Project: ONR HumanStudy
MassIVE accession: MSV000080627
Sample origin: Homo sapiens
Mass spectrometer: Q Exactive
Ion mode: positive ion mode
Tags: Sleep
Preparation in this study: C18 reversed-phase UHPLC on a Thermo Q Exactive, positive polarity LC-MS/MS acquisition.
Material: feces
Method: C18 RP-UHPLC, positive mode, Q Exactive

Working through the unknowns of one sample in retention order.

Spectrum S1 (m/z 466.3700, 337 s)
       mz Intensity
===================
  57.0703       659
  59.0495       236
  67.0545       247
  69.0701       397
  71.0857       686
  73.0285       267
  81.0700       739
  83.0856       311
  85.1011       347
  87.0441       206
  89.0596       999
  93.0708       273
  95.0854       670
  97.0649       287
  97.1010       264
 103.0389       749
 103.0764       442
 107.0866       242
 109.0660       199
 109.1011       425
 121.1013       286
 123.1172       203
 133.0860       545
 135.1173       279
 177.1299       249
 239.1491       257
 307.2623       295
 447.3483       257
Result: C24H52NO7+; most likely C24H48O7 as [M+NH4]+. No structure assigned. A better scan would help confirm this.
Structure candidates for C24H48O7 [M+NH4]+, most likely first: 0.25 CCCCCCCCCCCCCC(=O)OCCOCCOCCOCCOCCO | 0.75 not listed
Peak assignments: 239.1491 C10H23O6+ | 135.1173 C10H15+ | 123.1172 C9H15+ | 109.1011 C8H13+ | 109.0660 C7H9O+ | 107.0866 C8H11+ | 103.0764 C5H11O2+ | 103.0389 C4H7O3+ | 97.1010 C7H13+ | 97.0649 C6H9O+ | 95.0854 C7H11+ | 93.0708 C7H9+ | 87.0441 C4H7O2+ | 85.1011 C6H13+ | 83.0856 C6H11+ | 81.0700 C6H9+ | 73.0285 C3H5O2+ | 71.0857 C5H11+ | 69.0701 C5H9+ | 67.0545 C5H7+ | 59.0495 C3H7O+ | 57.0703 C4H9+

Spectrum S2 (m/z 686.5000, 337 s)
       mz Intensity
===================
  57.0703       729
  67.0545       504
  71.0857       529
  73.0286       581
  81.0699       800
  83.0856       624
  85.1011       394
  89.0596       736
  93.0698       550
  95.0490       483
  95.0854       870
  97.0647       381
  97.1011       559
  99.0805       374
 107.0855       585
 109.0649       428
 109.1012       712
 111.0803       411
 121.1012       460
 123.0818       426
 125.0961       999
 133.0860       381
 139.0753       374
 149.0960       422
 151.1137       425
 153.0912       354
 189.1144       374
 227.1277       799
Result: Composition C34H72NO12+; not identified further. Class: Carboxylic acids and derivatives. A better scan would help confirm this.
Peak assignments: 227.1277 C12H19O4+ | 153.0912 C9H13O2+ | 139.0753 C8H11O2+ | 133.0860 C6H13O3+ | 111.0803 C7H11O+ | 109.1012 C8H13+ | 109.0649 C7H9O+ | 107.0855 C8H11+ | 99.0805 C6H11O+ | 97.1011 C7H13+ | 97.0647 C6H9O+ | 95.0854 C7H11+ | 95.0490 C6H7O+ | 93.0698 C7H9+ | 89.0596 C4H9O2+ | 85.1011 C6H13+ | 83.0856 C6H11+ | 81.0699 C6H9+ | 73.0286 C3H5O2+ | 71.0857 C5H11+ | 67.0545 C5H7+ | 57.0703 C4H9+

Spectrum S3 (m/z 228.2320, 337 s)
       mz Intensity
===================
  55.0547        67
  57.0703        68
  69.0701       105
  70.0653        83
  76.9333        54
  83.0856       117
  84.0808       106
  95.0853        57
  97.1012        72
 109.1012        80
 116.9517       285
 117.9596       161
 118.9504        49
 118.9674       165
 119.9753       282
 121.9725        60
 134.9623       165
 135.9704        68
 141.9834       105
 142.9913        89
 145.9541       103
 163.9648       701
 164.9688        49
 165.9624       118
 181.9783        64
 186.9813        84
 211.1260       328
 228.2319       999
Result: C14H30NO+; most likely C14H29NO as [M+H]+. No structure assigned. Much of the strong signal is not assigned to this ion.
